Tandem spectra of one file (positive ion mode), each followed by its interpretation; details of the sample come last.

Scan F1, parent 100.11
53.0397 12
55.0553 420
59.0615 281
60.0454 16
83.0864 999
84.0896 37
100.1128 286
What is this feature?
No formula scored well. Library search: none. RT = 7.1 min

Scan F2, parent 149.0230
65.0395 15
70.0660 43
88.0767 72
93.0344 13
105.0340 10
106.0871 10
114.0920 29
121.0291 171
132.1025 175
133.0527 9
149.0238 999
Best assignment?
Low-mass fragments fit 93.0344 C6H5O+, 70.0660 C4H8N+, 65.0395 C5H5+. Possible markers: 70.0660 (proline immonium). No formula scored well. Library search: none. RT = 7.1 min

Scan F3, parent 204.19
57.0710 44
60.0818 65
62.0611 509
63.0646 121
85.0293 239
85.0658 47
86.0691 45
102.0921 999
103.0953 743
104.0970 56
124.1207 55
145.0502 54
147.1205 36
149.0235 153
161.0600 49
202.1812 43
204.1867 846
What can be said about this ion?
No formula scored well. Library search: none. RT = 7.1 min

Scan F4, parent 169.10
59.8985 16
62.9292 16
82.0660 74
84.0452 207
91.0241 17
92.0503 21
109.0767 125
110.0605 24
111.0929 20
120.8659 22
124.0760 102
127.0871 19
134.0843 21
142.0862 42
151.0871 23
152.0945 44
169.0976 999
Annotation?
Low-mass fragments fit 111.0929 C6H11N2+. No formula scored well. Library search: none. RT = 7.0 min

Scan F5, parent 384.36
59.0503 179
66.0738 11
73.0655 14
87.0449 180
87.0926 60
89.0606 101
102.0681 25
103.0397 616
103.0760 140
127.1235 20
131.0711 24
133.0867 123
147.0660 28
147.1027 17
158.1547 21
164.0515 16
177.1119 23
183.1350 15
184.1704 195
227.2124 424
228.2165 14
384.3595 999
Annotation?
Low-mass fragments fit 133.0867 C6H13O3+, 103.0760 C5H11O2+, 103.0397 C4H7O3+, 89.0606 C4H9O2+, 87.0926 C4H11N2+, 87.0449 C4H7O2+, 59.0503 C3H7O+. Possible markers: 133.0867 (polyethylene glycol unit), 89.0606 (polyethylene glycol unit). No formula scored well. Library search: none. RT = 7.2 min

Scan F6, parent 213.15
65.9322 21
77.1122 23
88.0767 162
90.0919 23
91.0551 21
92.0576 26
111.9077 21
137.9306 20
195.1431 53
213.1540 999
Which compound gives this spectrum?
Low-mass fragments fit 90.0919 C4H12NO+. No formula scored well. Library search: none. RT = 6.9 min

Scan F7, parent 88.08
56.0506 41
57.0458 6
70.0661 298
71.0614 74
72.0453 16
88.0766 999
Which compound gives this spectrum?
No formula scored well. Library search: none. RT = 7.2 min

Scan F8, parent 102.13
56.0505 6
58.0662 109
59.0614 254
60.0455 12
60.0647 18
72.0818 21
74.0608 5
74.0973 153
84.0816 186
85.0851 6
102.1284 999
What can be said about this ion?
Low-mass fragments fit 74.0973 C4H12N+, 72.0818 C4H10N+, 58.0662 C3H8N+. No formula scored well. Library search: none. RT = 7.0 min

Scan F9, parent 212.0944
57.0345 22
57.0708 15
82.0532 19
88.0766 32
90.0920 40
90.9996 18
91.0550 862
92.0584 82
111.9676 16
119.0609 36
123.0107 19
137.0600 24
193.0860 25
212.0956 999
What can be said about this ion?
Low-mass fragments fit 91.0550 C7H7+. Possible markers: 91.0550 (benzyl or tropylium). No formula scored well. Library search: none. RT = 7.1 min

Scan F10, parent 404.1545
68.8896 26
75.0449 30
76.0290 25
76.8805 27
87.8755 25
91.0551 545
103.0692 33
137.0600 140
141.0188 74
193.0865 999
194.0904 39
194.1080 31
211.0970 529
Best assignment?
Low-mass fragments fit 91.0551 C7H7+. Possible markers: 91.0551 (benzyl or tropylium). No formula scored well. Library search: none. RT = 7.0 min

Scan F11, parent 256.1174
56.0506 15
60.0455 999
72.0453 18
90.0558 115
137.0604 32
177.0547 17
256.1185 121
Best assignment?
Low-mass fragments fit 90.0558 C3H8NO2+, 60.0455 C2H6NO+. No formula scored well. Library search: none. RT = 7.1 min

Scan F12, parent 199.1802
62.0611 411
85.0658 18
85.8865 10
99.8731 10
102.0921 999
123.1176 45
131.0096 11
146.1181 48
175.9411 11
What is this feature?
Low-mass fragments fit 102.0921 C5H12NO+, 62.0611 C2H8NO+. No formula scored well. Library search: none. RT = 7.2 min

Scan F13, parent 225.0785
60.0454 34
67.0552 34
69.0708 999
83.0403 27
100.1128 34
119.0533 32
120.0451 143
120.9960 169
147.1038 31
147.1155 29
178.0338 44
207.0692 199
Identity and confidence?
Low-mass fragments fit 69.0708 C5H9+. No formula scored well. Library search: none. RT = 7.1 min

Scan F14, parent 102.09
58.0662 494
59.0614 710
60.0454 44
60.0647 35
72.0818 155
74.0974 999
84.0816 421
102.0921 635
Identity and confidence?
Low-mass fragments fit 59.0614 C2H7N2+, 58.0662 C3H8N+. No formula scored well. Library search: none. RT = 7.1 min

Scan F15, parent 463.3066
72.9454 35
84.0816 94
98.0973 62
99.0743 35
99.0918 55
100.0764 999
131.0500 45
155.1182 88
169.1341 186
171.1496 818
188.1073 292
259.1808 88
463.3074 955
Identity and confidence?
Low-mass fragments fit 100.0764 C5H10NO+, 99.0918 C5H11N2+, 98.0973 C6H12N+, 84.0816 C5H10N+. No formula scored well. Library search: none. RT = 7.2 min

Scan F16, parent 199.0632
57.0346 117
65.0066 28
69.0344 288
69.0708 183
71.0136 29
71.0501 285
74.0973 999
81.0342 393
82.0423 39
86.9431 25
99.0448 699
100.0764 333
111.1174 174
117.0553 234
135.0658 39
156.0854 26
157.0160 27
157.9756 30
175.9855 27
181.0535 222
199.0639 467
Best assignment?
Low-mass fragments fit 81.0342 C5H5O+, 71.0501 C4H7O+, 69.0708 C5H9+, 69.0344 C4H5O+, 57.0346 C3H5O+. No formula scored well. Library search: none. RT = 7.0 min

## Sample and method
Source: Mycobacterium_sp
Instrument: Q Exactive
Preparation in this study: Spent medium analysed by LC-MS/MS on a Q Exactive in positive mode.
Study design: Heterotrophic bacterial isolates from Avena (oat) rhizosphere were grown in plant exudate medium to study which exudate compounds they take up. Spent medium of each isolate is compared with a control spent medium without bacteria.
Sample: treatment: bacterial isolate incubation in plant exudates; method: Q Exactive, positive mode, LC-MS/MS; strain: URHB0044; material: spent medium
Title: Avena isolates exudates uptake
Tags: Avena, isolates, exudates, uptake
Repository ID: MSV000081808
